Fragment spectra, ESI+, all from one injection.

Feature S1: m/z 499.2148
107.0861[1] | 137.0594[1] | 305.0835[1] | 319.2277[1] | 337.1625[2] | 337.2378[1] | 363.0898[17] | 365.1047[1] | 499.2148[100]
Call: Best ion formula, uncertain: C22H36NaO11+. Estimated probability 0.52. Energy setting: 27.5.
Peak assignments: 337.1625 C16H26NaO6+; 363.0898 C12H20NaO11+; 365.1047 C12H22NaO11+; 499.2148 C22H36NaO11+ (precursor)

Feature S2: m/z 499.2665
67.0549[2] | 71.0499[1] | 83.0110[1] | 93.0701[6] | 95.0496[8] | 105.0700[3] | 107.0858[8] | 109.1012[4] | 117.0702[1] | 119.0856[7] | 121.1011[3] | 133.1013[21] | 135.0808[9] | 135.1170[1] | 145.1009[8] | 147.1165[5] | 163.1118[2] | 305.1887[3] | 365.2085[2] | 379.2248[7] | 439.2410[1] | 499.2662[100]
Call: Best ion formula, uncertain: C27H40NaO7+. Estimated probability 0.82. Energy setting: 27.5.
Peak assignments: 67.0549 C5H7+; 71.0499 C4H7O+; 83.0110 C2H4NaO2+; 93.0701 C7H9+; 95.0496 C6H7O+; 105.0700 C8H9+; 107.0858 C8H11+; 109.1012 C8H13+; 117.0702 C9H9+; 119.0856 C9H11+; 121.1011 C9H13+; 133.1013 C10H13+; 135.0808 C9H11O+; 135.1170 C10H15+; 145.1009 C11H13+; 147.1165 C11H15+; 163.1118 C11H15O+; 305.1887 C20H26NaO+; 365.2085 C22H30NaO3+; 379.2248 C23H32NaO3+; 499.2662 C27H40NaO7+ (precursor)

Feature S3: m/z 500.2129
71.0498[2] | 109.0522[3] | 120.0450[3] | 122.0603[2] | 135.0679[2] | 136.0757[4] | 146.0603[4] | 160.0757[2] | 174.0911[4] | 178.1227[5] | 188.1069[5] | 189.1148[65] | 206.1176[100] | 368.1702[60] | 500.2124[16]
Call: Best ion formula, uncertain: C23H34NO11+. Estimated probability 0.86. Energy setting: 27.5.
Peak assignments: 136.0757 C8H10NO+; 146.0603 C9H8NO+; 178.1227 C11H16NO+; 188.1069 C12H14NO+; 189.1148 C12H15NO+•; 206.1176 C12H16NO2+; 368.1702 C18H26NO7+; 500.2124 C23H34NO11+ (precursor)

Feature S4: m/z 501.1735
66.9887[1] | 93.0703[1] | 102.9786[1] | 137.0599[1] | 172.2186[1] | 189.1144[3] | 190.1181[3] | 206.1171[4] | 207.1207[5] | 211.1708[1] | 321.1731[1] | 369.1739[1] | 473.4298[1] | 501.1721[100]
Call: By mass alone: 137.0599 C8H9O2+, 93.0703 C7H9+. Energy setting: 27.5.

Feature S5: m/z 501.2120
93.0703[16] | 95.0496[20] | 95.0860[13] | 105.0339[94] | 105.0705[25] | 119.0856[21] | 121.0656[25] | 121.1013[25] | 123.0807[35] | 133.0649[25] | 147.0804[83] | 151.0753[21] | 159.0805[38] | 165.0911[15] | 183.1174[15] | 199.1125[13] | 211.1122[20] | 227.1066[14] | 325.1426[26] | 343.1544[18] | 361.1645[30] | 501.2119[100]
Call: Best ion formula, uncertain: C27H33O9+. Estimated probability 0.90. Energy setting: 27.5.
Peak assignments: 93.0703 C7H9+; 95.0496 C6H7O+; 95.0860 C7H11+; 105.0339 C7H5O+; 105.0705 C8H9+; 119.0856 C9H11+; 121.0656 C8H9O+; 121.1013 C9H13+; 123.0807 C8H11O+; 133.0649 C9H9O+; 147.0804 C10H11O+; 151.0753 C9H11O2+; 159.0805 C11H11O+; 165.0911 C10H13O2+; 183.1174 C14H15+; 199.1125 C14H15O+; 211.1122 C15H15O+; 227.1066 C15H15O2+; 343.1544 C20H23O5+; 361.1645 C20H25O6+; 501.2119 C27H33O9+ (precursor)

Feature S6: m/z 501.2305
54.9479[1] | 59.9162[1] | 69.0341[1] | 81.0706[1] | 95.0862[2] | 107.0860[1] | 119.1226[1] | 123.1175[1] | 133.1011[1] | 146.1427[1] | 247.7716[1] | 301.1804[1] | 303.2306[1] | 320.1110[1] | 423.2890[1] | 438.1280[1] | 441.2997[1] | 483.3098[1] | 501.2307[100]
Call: By mass alone: 133.1011 C10H13+, 107.0860 C8H11+. Energy setting: 27.5.

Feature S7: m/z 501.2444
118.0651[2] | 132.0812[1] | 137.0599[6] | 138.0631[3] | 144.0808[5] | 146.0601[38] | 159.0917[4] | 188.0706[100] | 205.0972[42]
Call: Tentative formulas, best first: C23H37N2O10+ (score 0.80, explains 100%). If C23H37N2O10+: fragment formulas: 205.0972 C11H13N2O2+, 188.0706 C11H10NO2+, 159.0917 C10H11N2+, 146.0601 C9H8NO+, 144.0808 C10H10N+, 137.0599 C8H9O2+. Energy setting: 27.5.

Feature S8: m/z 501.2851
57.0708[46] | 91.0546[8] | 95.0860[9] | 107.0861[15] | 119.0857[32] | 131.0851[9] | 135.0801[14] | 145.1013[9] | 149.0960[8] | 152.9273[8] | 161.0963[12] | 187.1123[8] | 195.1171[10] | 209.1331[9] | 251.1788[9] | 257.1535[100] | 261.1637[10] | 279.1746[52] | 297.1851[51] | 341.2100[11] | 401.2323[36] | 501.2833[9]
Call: Best ion formula, uncertain: C29H41O7+. Estimated probability 0.83. Energy setting: 27.5.
Peak assignments: 57.0708 C4H9+; 91.0546 C7H7+; 95.0860 C7H11+; 107.0861 C8H11+; 119.0857 C9H11+; 131.0851 C10H11+; 135.0801 C9H11O+; 145.1013 C11H13+; 149.0960 C10H13O+; 161.0963 C11H13O+; 187.1123 C13H15O+; 195.1171 C15H15+; 209.1331 C16H17+; 251.1788 C19H23+; 257.1535 C17H21O2+; 261.1637 C20H21+; 279.1746 C20H23O+; 297.1851 C20H25O2+; 401.2323 C24H33O5+; 501.2833 C29H41O7+ (precursor)

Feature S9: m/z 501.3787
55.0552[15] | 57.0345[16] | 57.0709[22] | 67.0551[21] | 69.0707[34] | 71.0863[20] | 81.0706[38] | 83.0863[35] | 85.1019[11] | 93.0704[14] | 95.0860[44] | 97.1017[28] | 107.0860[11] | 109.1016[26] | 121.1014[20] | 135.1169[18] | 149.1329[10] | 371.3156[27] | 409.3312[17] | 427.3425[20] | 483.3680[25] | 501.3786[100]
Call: Losses from the precursor: H2O to 483.3680. By mass alone: 149.1329 C11H17+, 135.1169 C10H15+, 121.1014 C9H13+, 109.1016 C8H13+, 107.0860 C8H11+, 97.1017 C7H13+, 95.0860 C7H11+, 93.0704 C7H9+. Energy setting: 27.5.

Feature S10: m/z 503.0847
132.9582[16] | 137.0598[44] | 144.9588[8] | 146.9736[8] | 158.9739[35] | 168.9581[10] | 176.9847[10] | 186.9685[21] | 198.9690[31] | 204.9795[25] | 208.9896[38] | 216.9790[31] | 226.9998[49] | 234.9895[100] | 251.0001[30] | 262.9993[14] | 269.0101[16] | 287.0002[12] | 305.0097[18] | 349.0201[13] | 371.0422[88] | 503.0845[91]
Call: Losses from the precursor: C5H8O4 to 371.0422. By mass alone: 137.0598 C8H9O2+. Tentative formulas, best first: C18H26NaO11P2+ (score 0.09, explains 97%). Energy setting: 27.5.

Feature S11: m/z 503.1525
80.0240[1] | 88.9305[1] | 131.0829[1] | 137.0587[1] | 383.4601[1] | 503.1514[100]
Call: Best ion formula, uncertain: C23H28NaO11+. Energy setting: 27.5.

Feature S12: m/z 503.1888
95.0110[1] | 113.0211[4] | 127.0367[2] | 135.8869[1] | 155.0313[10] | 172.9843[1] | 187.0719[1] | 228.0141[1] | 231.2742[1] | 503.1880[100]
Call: Best ion formula, uncertain: C24H32NaO10+. Estimated probability 0.87. Energy setting: 27.5.
Peak assignments: 95.0110 C3H4NaO2+; 113.0211 C3H6NaO3+; 127.0367 C4H8NaO3+; 155.0313 C5H8NaO4+; 503.1880 C24H32NaO10+ (precursor)

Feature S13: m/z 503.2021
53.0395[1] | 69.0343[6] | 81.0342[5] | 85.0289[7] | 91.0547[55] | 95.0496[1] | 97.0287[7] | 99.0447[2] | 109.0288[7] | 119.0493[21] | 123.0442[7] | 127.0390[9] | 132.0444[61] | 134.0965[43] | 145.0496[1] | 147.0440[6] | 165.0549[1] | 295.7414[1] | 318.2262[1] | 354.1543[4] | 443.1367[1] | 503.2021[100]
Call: By mass alone: 134.0965 C9H12N+, 127.0390 C6H7O3+, 123.0442 C7H7O2+, 109.0288 C6H5O2+, 97.0287 C5H5O2+, 91.0547 C7H7+, 85.0289 C4H5O2+. Often a marker: 91.0547 (benzyl or tropylium); isomers are possible. Tentative formulas, best first: C25H31N2O9+ (score 0.47, explains 84%). Energy setting: 27.5.

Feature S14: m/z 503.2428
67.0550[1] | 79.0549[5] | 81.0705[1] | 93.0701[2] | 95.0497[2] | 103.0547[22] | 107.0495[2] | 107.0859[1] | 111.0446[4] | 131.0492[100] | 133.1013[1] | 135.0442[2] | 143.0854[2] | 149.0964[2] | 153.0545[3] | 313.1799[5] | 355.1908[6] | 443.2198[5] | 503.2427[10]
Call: Best ion formula, uncertain: C31H35O6+. Estimated probability 0.77. Energy setting: 27.5.
Peak assignments: 79.0549 C6H7+; 103.0547 C8H7+; 131.0492 C9H7O+; 313.1799 C20H25O3+; 355.1908 C22H27O4+; 503.2427 C31H35O6+ (precursor)

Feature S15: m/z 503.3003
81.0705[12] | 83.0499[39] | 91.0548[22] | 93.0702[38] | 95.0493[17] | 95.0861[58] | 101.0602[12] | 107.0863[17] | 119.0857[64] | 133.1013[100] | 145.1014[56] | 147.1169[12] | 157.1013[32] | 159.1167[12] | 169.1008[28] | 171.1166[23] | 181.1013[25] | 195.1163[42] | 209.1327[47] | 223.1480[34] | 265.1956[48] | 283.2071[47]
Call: Likely formula C29H42O7 ([M+H]+, ion C29H43O7+). Likely class: Prenol lipids. Estimated probability 0.84. Energy setting: 27.5.
Peak assignments: 81.0705 C6H9+; 83.0499 C5H7O+; 91.0548 C7H7+; 93.0702 C7H9+; 95.0493 C6H7O+; 95.0861 C7H11+; 101.0602 C5H9O2+; 107.0863 C8H11+; 119.0857 C9H11+; 133.1013 C10H13+; 145.1014 C11H13+; 147.1169 C11H15+; 157.1013 C12H13+; 159.1167 C12H15+; 169.1008 C13H13+; 171.1166 C13H15+; 181.1013 C14H13+; 195.1163 C15H15+; 209.1327 C16H17+; 223.1480 C17H19+; 265.1956 C20H25+

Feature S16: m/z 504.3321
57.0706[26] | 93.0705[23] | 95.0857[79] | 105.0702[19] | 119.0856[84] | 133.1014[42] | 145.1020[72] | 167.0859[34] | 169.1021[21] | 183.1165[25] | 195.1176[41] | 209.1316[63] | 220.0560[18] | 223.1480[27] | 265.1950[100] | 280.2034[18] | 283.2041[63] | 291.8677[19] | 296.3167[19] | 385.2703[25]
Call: Best ion formula, uncertain: C29H46NO6+. Estimated probability 0.88. Energy setting: 27.5.
Peak assignments: 57.0706 C4H9+; 93.0705 C7H9+; 95.0857 C7H11+; 105.0702 C8H9+; 119.0856 C9H11+; 133.1014 C10H13+; 145.1020 C11H13+; 167.0859 C13H11+; 169.1021 C13H13+; 183.1165 C14H15+; 195.1176 C15H15+; 223.1480 C17H19+; 265.1950 C20H25+; 280.2034 C17H28O3+•

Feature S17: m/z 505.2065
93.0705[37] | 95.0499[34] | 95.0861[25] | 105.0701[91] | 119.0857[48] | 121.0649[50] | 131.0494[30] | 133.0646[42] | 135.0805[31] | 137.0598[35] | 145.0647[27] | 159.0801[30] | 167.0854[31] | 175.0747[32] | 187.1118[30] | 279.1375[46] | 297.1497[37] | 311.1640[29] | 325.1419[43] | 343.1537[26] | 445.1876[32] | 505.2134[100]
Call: Losses from the precursor: C6H10O5 to 343.1537. By mass alone: 159.0801 C11H11O+, 137.0598 C8H9O2+, 135.0805 C9H11O+, 133.0646 C9H9O+, 121.0649 C8H9O+, 119.0857 C9H11+, 105.0701 C8H9+. Energy setting: 27.5.

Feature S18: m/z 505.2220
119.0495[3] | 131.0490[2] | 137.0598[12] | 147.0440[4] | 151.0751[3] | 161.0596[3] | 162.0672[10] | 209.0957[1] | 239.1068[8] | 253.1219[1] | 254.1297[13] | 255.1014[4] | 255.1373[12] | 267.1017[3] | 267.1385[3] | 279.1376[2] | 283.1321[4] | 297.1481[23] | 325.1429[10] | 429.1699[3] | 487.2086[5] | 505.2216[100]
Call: Likely formula C30H32O7 ([M+H]+, ion C30H33O7+). Estimated probability 0.84. Energy setting: 27.5.
Chance of each structure for C30H32O7 [M+H]+: COc1cc(C2Oc3c(C(C)C)cc4c(=O)cc5c(cc4c3OC2CO)C=CC(O)C5(C)C)ccc1O (in silico) 0.17; COc1cc(C2Oc3c(c(C(C)C)cc4c(=O)cc5c(cc34)C=CC(O)C5(C)C)OC2CO)ccc1O (in silico) 0.03; not listed 0.80
Peak assignments: 119.0495 C8H7O+; 131.0490 C9H7O+; 137.0598 C8H9O2+; 147.0440 C9H7O2+; 151.0751 C9H11O2+; 161.0596 C10H9O2+; 162.0672 C10H10O2+•; 209.0957 C15H13O+; 239.1068 C16H15O2+; 253.1219 C17H17O2+; 254.1297 C17H18O2+•; 255.1014 C16H15O3+; 255.1373 C17H19O2+; 267.1017 C17H15O3+; 267.1385 C18H19O2+; 279.1376 C19H19O2+; 297.1481 C19H21O3+; 325.1429 C20H21O4+; 429.1699 C27H25O5+; 505.2216 C30H33O7+ (precursor)

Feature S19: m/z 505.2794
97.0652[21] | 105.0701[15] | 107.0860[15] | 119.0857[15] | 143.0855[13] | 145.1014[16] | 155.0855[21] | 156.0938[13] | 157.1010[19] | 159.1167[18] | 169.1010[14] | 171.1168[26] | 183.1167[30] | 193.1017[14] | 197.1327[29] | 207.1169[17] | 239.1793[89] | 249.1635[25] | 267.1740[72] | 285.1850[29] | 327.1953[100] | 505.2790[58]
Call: Likely formula C28H40O8 ([M+H]+, ion C28H41O8+). Estimated probability 0.85. Energy setting: 27.5.
Chance of each structure for C28H40O8 [M+H]+: Taxusin, C=C1C(OC(C)=O)CCC2(C)C1CC1CC(OC(C)=O)C(C)=C(C(OC(C)=O)C2OC(C)=O)C1(C)C 0.16; CC(=O)OC1CCC2(C)C(=CC(OC(C)=O)C3C2C(OC(C)=O)CC2(C)C3CCC23CCC(O)O3)C1 0.04; not listed 0.80
Peak assignments: 97.0652 C6H9O+; 105.0701 C8H9+; 107.0860 C8H11+; 119.0857 C9H11+; 143.0855 C11H11+; 145.1014 C11H13+; 155.0855 C12H11+; 156.0938 C12H12+•; 157.1010 C12H13+; 159.1167 C12H15+; 169.1010 C13H13+; 171.1168 C13H15+; 183.1167 C14H15+; 193.1017 C15H13+; 197.1327 C15H17+; 207.1169 C16H15+; 239.1793 C18H23+; 249.1635 C19H21+; 267.1740 C19H23O+; 285.1850 C19H25O2+; 327.1953 C21H27O3+; 505.2790 C28H41O8+ (precursor)

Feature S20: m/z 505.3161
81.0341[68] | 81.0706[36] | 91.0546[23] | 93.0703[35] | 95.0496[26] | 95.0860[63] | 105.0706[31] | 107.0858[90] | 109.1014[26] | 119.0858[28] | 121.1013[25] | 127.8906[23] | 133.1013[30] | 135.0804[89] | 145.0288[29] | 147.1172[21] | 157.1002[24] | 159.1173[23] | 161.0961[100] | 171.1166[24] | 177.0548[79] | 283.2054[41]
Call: Likely formula C29H44O7 ([M+H]+, ion C29H45O7+). Estimated probability 0.84. Energy setting: 27.5.
Chance of each structure for C29H44O7 [M+H]+: C=CC(=C)CCC1(C)C(C)CCC23C(OC(C)=O)OC(OC(C)=O)C2CC(OC(=O)C(C)CC)CC13 0.07; C=C1C(OC(C)=O)CCC2(C)C1CC1C(OC(=O)C(C)CC)CC(C)=C(C(OC(C)=O)C2O)C1(C)C 0.05; Hongdoushan A, C=C1C(OC(C)=O)CCC2(C)CC(O)C3=C(C)CC(OC(=O)C(C)CC)C(C(OC(C)=O)C12)C3(C)C 0.03; not listed 0.85
Peak assignments: 81.0341 C5H5O+; 81.0706 C6H9+; 91.0546 C7H7+; 93.0703 C7H9+; 95.0496 C6H7O+; 95.0860 C7H11+; 105.0706 C8H9+; 107.0858 C8H11+; 109.1014 C8H13+; 119.0858 C9H11+; 121.1013 C9H13+; 133.1013 C10H13+; 135.0804 C9H11O+; 145.0288 C9H5O2+; 147.1172 C11H15+; 159.1173 C12H15+; 161.0961 C11H13O+; 171.1166 C13H15+; 177.0548 C10H9O3+; 283.2054 C20H27O+

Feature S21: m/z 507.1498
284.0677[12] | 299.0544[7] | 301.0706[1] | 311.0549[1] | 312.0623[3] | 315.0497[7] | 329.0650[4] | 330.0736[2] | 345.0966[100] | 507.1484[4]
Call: [M+H]+ of C24H26O12; a weak lead is COc1cc(OC)c2c(=O)c(OC)c(-c3ccc(O)c(OC4OC(CO)C(O)C(O)C4O)c3)oc2c1 or something close to it. Likely class: Flavonoids. Estimated probability 0.51. Energy setting: 27.5.
Peak assignments: 284.0677 C16H12O5+•; 299.0544 C16H11O6+; 315.0497 C16H11O7+; 329.0650 C17H13O7+; 345.0966 C18H17O7+; 507.1484 C24H27O12+ (precursor)

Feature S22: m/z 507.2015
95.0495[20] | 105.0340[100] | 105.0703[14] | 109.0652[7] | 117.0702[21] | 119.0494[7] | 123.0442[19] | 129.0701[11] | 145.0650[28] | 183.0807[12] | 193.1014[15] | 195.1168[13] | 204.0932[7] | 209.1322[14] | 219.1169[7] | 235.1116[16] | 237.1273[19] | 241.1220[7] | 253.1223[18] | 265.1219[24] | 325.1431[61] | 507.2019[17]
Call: Best ion formula, uncertain: C29H31O8+. Estimated probability 0.84. Energy setting: 27.5.
Peak assignments: 95.0495 C6H7O+; 105.0340 C7H5O+; 105.0703 C8H9+; 109.0652 C7H9O+; 117.0702 C9H9+; 119.0494 C8H7O+; 123.0442 C7H7O2+; 129.0701 C10H9+; 145.0650 C10H9O+; 183.0807 C13H11O+; 193.1014 C15H13+; 195.1168 C15H15+; 209.1322 C16H17+; 219.1169 C17H15+; 235.1116 C17H15O+; 237.1273 C17H17O+; 241.1220 C16H17O2+; 253.1223 C17H17O2+; 265.1219 C18H17O2+; 325.1431 C20H21O4+; 507.2019 C29H31O8+ (precursor)

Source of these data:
Species named by the depositors: Taxus wallichiana var. chinensis
Instrument: Q Exactive
Project: Reference metabolome of Taxus wallichiana var. chinensis, several tissues, redundant spectra removed
